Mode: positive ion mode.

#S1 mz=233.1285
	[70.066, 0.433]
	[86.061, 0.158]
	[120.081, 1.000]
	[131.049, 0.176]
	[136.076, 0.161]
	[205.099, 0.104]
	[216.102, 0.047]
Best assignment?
Ion C13H17N2O2+, likely [M+H]+ of C13H16N2O2; structure open. Class: Carboxylic acids and derivatives. Retention 0.5 min.
Peaks: m/z 70.066 C4H8N+; m/z 86.061 C4H8NO+; m/z 120.081 C8H10N+; m/z 131.049 C9H7O+; m/z 136.076 C8H10NO+; m/z 216.102 C13H14NO2+
Structure candidates for C13H16N2O2 [M+H]+, most likely first: NC(Cc1ccccc1)C(=O)N1CCCC1=O (in silico) (0.09); 3-benzyl-1,6-dimethylpiperazine-2,5-dione, CC1C(=O)NC(Cc2ccccc2)C(=O)N1C (0.04); not listed (0.87)

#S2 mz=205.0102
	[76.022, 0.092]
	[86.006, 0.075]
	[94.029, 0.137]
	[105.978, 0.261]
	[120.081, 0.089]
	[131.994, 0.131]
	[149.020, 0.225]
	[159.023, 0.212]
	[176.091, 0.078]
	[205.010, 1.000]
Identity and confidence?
Tentative composition C6H9N2O2S2+. Retention 0.6 min.
Peaks: m/z 76.022 C2H6NS+; m/z 86.006 C3H4NS+; m/z 94.029 C5H4NO+; m/z 105.978 C2H4NS2+; m/z 131.994 C4H6NS2+; m/z 149.020 C4H9N2S2+; m/z 159.023 C5H7N2O2S+; m/z 205.010 precursor
Structure candidates for C6H8N2O2S2 [M+H]+, most likely first: 3,4-dithia-7,9-diazabicyclo[4.2.2]decane-8,10-dione, O=C1NC2CSSCC1NC2=O (0.35); not listed (0.65)

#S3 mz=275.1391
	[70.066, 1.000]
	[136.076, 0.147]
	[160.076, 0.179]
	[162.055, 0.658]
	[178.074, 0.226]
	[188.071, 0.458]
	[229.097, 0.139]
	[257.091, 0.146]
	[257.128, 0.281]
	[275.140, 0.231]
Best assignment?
Tentative composition C15H19N2O3+. Retention 0.6 min.
Peaks: m/z 70.066 C4H8N+; m/z 136.076 C8H10NO+; m/z 160.076 C10H10NO+; m/z 162.055 C9H8NO2+; m/z 178.074 C9H10N2O2+•; m/z 188.071 C11H10NO2+; m/z 229.097 C13H13N2O2+; m/z 275.140 precursor

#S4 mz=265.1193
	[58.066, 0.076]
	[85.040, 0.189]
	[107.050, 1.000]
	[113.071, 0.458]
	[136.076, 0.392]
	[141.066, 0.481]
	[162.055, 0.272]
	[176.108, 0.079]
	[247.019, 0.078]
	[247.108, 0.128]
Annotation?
Tentatively CC(O)C1NC(=O)C(Cc2ccc(O)cc2)NC1=O or a related isomer (C13H16N2O4, [M+H]+). Class: Carboxylic acids and derivatives. Retention 0.6 min.
Peaks: m/z 58.066 C3H8N+; m/z 85.040 C3H5N2O+; m/z 107.050 C7H7O+; m/z 113.071 C5H9N2O+; m/z 136.076 C8H10NO+; m/z 141.066 C6H9N2O2+; m/z 162.055 C9H8NO2+; m/z 176.108 C11H14NO+; m/z 247.108 C13H15N2O3+
Structure candidates for C13H16N2O4 [M+H]+, most likely first: CC(O)C1NC(=O)C(Cc2ccc(O)cc2)NC1=O (0.59); O=C1NC(Cc2ccc(O)cc2)C(=O)NC1CCO (in silico) (0.04); not listed (0.37)

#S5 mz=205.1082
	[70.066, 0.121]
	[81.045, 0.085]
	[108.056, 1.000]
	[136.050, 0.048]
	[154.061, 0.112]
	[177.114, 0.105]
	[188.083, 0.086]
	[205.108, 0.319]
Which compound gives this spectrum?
Tentative composition C10H13N4O+. May be an in-source fragment. Retention 0.7 min.
Peaks: m/z 70.066 C4H8N+; m/z 81.045 C4H5N2+; m/z 108.056 C5H6N3+; m/z 136.050 C6H6N3O+; m/z 188.083 C10H10N3O+; m/z 205.108 precursor

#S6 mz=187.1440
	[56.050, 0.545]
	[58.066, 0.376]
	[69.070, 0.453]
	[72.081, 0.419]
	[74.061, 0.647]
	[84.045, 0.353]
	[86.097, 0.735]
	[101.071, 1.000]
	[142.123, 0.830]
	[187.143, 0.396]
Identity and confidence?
Ion C9H19N2O2+, likely [M+H]+ of C9H18N2O2; structure open. Retention 0.7 min.
Peaks: m/z 56.050 C3H6N+; m/z 58.066 C3H8N+; m/z 69.070 C5H9+; m/z 72.081 C4H10N+; m/z 74.061 C3H8NO+; m/z 84.045 C4H6NO+; m/z 86.097 C5H12N+; m/z 101.071 C4H9N2O+; m/z 142.123 C8H16NO+; m/z 187.143 precursor

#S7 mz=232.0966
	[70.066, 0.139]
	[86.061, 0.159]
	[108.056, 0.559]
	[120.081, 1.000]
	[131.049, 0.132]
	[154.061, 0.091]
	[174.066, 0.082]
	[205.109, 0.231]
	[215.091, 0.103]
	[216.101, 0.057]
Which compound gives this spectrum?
By mass alone: 120.081 C8H10N+, 108.056 C5H6N3+, 86.061 C4H8NO+, 70.066 C4H8N+. Possible markers: 120.081 (phenylalanine immonium). Formula: undetermined. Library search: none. Retention 0.8 min.

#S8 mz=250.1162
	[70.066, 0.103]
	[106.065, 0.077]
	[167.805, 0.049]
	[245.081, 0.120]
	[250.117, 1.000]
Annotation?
Ion C10H17N3NaO3+, likely [M+Na]+ of C10H17N3O3; structure open. Class: Carboxylic acids and derivatives. This ion alone may not settle the call. Retention 0.9 min.
Peaks: m/z 70.066 C4H8N+; m/z 106.065 C7H8N+; m/z 250.117 precursor

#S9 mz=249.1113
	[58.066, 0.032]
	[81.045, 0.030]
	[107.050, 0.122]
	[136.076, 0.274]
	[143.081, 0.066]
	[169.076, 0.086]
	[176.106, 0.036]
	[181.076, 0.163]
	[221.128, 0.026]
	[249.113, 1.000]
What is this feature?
By mass alone: 143.081 C6H11N2O2+, 107.050 C7H7O+. Formula: undetermined. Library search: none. Retention 1.0 min.

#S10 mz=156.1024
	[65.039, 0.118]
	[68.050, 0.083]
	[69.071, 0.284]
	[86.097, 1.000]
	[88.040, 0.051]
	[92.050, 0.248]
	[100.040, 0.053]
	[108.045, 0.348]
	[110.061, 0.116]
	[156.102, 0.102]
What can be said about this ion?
Ion C8H14NO2+, likely [M+H]+ of C8H13NO2; structure open. Retention 1.3 min.
Peaks: m/z 65.039 C5H5+; m/z 68.050 C4H6N+; m/z 69.071 C5H9+; m/z 86.097 C5H12N+; m/z 88.040 C3H6NO2+; m/z 92.050 C6H6N+; m/z 100.040 C4H6NO2+; m/z 108.045 C6H6NO+; m/z 110.061 C6H8NO+; m/z 156.102 precursor

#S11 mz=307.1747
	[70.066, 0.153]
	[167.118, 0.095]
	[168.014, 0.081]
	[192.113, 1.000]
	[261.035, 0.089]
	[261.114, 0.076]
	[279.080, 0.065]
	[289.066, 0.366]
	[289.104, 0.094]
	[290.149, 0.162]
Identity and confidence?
Losses from the precursor: NH3 to 290.149. By mass alone: 167.118 C9H15N2O+, 70.066 C4H8N+. Possible markers: 70.066 (proline immonium). Formula: undetermined. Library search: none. Retention 1.4 min.

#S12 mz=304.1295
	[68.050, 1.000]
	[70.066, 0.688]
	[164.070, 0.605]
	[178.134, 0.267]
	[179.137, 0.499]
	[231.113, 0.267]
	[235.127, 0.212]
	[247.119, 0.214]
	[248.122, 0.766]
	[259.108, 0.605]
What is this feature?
Losses from the precursor: CH3NO to 259.108. Formula: undetermined. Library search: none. Retention 1.4 min.

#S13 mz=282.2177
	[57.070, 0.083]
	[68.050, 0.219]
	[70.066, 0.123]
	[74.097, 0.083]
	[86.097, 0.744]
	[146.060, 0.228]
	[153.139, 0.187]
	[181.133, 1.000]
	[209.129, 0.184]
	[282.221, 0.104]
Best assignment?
Tentative composition C15H28N3O2+. Retention 1.4 min.
Peaks: m/z 57.070 C4H9+; m/z 68.050 C4H6N+; m/z 70.066 C4H8N+; m/z 74.097 C4H12N+; m/z 86.097 C5H12N+; m/z 146.060 C9H8NO+; m/z 153.139 C9H17N2+; m/z 181.133 C10H17N2O+; m/z 209.129 C11H17N2O2+; m/z 282.221 precursor

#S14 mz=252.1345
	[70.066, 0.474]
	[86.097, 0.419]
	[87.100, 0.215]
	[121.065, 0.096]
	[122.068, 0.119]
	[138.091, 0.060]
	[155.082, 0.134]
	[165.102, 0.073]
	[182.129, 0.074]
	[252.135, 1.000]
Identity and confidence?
Ion C12H18N3O3+, likely [M+H]+ of C12H17N3O3; structure open. Retention 1.4 min.
Peaks: m/z 70.066 C4H8N+; m/z 86.097 C5H12N+; m/z 121.065 C8H9O+; m/z 138.091 C8H12NO+; m/z 155.082 C7H11N2O2+; m/z 165.102 C9H13N2O+; m/z 182.129 C9H16N3O+; m/z 252.135 precursor

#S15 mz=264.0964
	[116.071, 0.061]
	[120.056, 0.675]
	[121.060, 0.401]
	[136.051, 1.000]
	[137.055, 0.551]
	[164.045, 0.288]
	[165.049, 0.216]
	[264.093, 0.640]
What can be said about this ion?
Tentative composition C15H11N4O+. What was isolated is the M+1 isotope of that ion. Retention 1.8 min.

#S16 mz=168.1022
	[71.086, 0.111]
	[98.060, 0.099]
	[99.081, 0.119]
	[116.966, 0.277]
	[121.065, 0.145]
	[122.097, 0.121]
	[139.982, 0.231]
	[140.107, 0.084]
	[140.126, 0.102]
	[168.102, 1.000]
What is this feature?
The ion is C9H14NO2+. Retention 1.9 min.
Peaks: m/z 71.086 C5H11+; m/z 98.060 C5H8NO+; m/z 99.081 C6H11O+; m/z 121.065 C8H9O+; m/z 122.097 C8H12N+; m/z 140.107 C8H14NO+; m/z 168.102 precursor

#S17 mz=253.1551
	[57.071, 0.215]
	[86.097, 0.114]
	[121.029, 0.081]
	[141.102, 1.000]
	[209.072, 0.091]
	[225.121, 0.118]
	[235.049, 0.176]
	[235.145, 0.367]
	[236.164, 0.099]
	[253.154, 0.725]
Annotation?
Ion C13H21N2O3+, likely [M+H]+ of C13H20N2O3; structure open. Retention 2.7 min.
Peaks: m/z 57.071 C4H9+; m/z 86.097 C5H12N+; m/z 121.029 C7H5O2+; m/z 141.102 C7H13N2O+; m/z 235.145 C13H19N2O2+; m/z 253.154 precursor
Structure candidates for C13H20N2O3 [M+H]+, most likely first: CC(C)(C)c1cc(NC(=O)C2CCOCC2)no1 (in silico) (0.15); CC1C(=O)N(c2cc(C(C)(C)C)on2)C(O)C1C (0.06); not listed (0.79)

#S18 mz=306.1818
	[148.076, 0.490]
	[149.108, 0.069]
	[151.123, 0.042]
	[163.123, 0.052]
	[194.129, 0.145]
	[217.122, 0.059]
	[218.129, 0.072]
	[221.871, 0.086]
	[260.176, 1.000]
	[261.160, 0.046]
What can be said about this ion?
Ion C16H24N3O3+, likely [M+H]+ of C16H23N3O3; structure open. Retention 3.1 min.
Peaks: m/z 148.076 C9H10NO+; m/z 149.108 C9H13N2+; m/z 151.123 C9H15N2+; m/z 163.123 C10H15N2+; m/z 194.129 C10H16N3O+; m/z 217.122 C14H17O2+; m/z 218.129 C12H16N3O+; m/z 260.176 C15H22N3O+; m/z 261.160 C15H21N2O2+

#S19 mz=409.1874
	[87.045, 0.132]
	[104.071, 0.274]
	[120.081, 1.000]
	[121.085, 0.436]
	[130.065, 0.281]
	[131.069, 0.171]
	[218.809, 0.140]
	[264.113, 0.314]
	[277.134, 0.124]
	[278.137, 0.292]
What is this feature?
Tentative composition C22H25N4O4+. Retention 3.2 min.
Peaks: m/z 87.045 C4H7O2+; m/z 104.071 C4H10NO2+; m/z 120.081 C8H10N+; m/z 130.065 C9H8N+; m/z 264.113 C16H14N3O+; m/z 277.134 C18H17N2O+; m/z 278.137 C13H18N4O3+•

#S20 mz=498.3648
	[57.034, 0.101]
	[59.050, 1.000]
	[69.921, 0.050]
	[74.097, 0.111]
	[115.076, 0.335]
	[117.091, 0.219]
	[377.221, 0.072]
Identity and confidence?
Ion C24H52NO9+, likely [M+NH4]+ of C24H48O9; structure open. Class: Organooxygen compounds. Retention 3.6 min.
Peaks: m/z 57.034 C3H5O+; m/z 59.050 C3H7O+; m/z 115.076 C6H11O2+; m/z 117.091 C6H13O2+

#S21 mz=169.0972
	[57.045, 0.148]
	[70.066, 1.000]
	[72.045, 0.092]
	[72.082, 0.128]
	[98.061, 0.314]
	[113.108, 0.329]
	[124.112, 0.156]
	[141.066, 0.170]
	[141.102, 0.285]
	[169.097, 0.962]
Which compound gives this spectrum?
Tentatively Cyclo(-Ala-Pro), CC1N=C(O)C2CCCN2C1=O (C8H12N2O2, [M+H]+). Retention 3.7 min.
Peaks: m/z 57.045 C2H5N2+; m/z 70.066 C4H8N+; m/z 72.045 C3H6NO+; m/z 72.082 C4H10N+; m/z 98.061 C5H8NO+; m/z 113.108 C6H13N2+; m/z 141.066 C6H9N2O2+; m/z 141.102 C7H13N2O+; m/z 169.097 precursor
Structure candidates for C8H12N2O2 [M+H]+, most likely first: Cyclo(-Ala-Pro), CC1N=C(O)C2CCCN2C1=O (0.64); 3-methyl-6-propan-2-ylidenepiperazine-2,5-dione, CC(C)=C1NC(=O)C(C)NC1=O (0.03); not listed (0.33)

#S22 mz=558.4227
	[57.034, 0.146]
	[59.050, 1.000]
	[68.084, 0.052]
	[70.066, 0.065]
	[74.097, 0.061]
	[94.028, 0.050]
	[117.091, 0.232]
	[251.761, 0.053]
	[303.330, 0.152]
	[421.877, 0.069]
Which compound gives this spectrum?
[M+NH4]+ of C27H56O10, probably PPG (9), CC(O)COC(C)COC(C)COC(C)COC(C)COC(C)COC(C)COC(C)COC(C)CO. Class: Organooxygen compounds. Retention 3.9 min.
Peaks: m/z 57.034 C3H5O+; m/z 59.050 C3H7O+; m/z 117.091 C6H13O2+
Structure candidates for C27H56O10 [M+NH4]+, most likely first: PPG (9), CC(O)COC(C)COC(C)COC(C)COC(C)COC(C)COC(C)COC(C)COC(C)CO (0.82); not listed (0.18)

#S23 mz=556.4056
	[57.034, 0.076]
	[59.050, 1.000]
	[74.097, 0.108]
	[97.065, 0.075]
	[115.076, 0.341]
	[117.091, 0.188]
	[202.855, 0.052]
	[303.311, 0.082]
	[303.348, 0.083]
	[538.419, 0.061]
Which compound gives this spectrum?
Ion C27H58NO10+, likely [M+NH4]+ of C27H54O10; structure open. Class: Organooxygen compounds. This scan alone may not settle the call. Retention 4.0 min.
Peaks: m/z 57.034 C3H5O+; m/z 59.050 C3H7O+; m/z 97.065 C6H9O+; m/z 115.076 C6H11O2+; m/z 117.091 C6H13O2+
Structure candidates for C27H54O10 [M+NH4]+, most likely first: CC(O)COC(C)COC(C)COC(C)COC(C)COC(C)COC(C)COC(C)COCC1CO1 (in silico) (0.10); CC(CO)OCC(C)OCC(C)OCC(C)OCC(C)OCC(C)OCC(C)OCC(C)OCC1CO1 (in silico) (0.03); not listed (0.87)

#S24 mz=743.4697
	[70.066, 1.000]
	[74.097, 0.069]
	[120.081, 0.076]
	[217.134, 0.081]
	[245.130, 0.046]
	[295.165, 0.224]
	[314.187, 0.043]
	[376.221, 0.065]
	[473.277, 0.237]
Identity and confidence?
By mass alone: 120.081 C8H10N+, 74.097 C4H12N+. Formula: undetermined. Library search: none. Retention 4.4 min.

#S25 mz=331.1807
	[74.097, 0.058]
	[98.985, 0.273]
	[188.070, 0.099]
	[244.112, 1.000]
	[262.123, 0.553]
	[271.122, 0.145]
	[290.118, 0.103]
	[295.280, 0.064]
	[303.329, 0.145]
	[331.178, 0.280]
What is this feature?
Formula candidates: C22H23N2O+, score 0.72. The first would be C22H22N2O as [M+H]+. Under C22H23N2O+: fragment formulas: 262.123 C18H16NO+, 244.112 C18H14N+, 74.097 C4H12N+. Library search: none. Retention 4.4 min.

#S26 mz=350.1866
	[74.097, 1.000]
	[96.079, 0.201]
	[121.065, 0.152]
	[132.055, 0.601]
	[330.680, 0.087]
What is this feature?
By mass alone: 121.065 C8H9O+, 74.097 C4H12N+. Formula: undetermined. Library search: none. Retention 4.6 min.

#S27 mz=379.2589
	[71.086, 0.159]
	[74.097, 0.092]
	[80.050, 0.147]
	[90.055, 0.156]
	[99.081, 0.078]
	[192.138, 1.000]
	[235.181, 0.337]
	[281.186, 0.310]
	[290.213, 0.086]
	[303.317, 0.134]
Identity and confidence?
Tentative composition C21H35N2O4+. Class: Carboxylic acids and derivatives. Retention 4.7 min.
Peaks: m/z 71.086 C5H11+; m/z 74.097 C4H12N+; m/z 80.050 C5H6N+; m/z 90.055 C3H8NO2+; m/z 99.081 C6H11O+; m/z 192.138 C12H18NO+; m/z 235.181 C14H23N2O+; m/z 281.186 C15H25N2O3+; m/z 290.213 C18H28NO2+

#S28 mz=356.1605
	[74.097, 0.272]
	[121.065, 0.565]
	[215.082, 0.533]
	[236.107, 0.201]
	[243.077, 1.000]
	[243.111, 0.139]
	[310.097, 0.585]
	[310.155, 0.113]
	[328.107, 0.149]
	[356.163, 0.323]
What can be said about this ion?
Losses from the precursor: CH2O2 to 310.155. By mass alone: 121.065 C8H9O+. Formula: undetermined. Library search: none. Retention 4.8 min.

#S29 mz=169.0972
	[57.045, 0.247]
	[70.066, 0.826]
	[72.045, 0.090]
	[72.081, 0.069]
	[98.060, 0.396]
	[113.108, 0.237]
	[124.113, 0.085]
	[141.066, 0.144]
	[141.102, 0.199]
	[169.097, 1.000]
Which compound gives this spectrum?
Tentatively Cyclo(-Ala-Pro), CC1N=C(O)C2CCCN2C1=O (C8H12N2O2, [M+H]+). Retention 5.3 min.
Peaks: m/z 57.045 C2H5N2+; m/z 70.066 C4H8N+; m/z 72.045 C3H6NO+; m/z 72.081 C4H10N+; m/z 98.060 C5H8NO+; m/z 113.108 C6H13N2+; m/z 141.066 C6H9N2O2+; m/z 141.102 C7H13N2O+; m/z 169.097 precursor
Structure candidates for C8H12N2O2 [M+H]+, most likely first: Cyclo(-Ala-Pro), CC1N=C(O)C2CCCN2C1=O (0.64); 3-methyl-6-propan-2-ylidenepiperazine-2,5-dione, CC(C)=C1NC(=O)C(C)NC1=O (0.03); not listed (0.33)

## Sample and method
Organism: Bacillus subtilis
Treatment: untreated control
Dataset: ChemProp2-Xenobiotic Metabolism
Keywords: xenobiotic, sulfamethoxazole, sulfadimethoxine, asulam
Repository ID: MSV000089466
